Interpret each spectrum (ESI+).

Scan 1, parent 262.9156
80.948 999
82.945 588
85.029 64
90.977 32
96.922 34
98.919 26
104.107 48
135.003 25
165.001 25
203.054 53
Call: Reads as inorganic or metal-containing ion. Confidence 0.80. RT = 0.3 min

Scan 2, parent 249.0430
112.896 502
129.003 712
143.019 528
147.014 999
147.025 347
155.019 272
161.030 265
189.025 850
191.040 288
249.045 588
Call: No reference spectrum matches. Formula: undetermined. RT = 0.3 min

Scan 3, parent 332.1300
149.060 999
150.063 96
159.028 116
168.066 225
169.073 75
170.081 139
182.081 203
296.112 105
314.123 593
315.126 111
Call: Ion formula probably C12H23NNaO8+. Another ion of the same compound would help confirm this. Confidence 0.56. RT = 0.4 min.
Peak formulas, by exact mass: 149.060 C9H9O2+; 168.066 C8H10NO3+; 170.081 C8H12NO3+; 182.081 C9H12NO3+; 314.123 C12H21NNaO7+ (H2O lost)

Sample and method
Species: Homo sapiens
Acquired on: Q Exactive
Method: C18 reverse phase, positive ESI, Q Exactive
Extract: ethanol-water (9:1)
Material: oral cavity swab
Time: day 6
Keywords: SEED, untargeted metabolomics, fecal
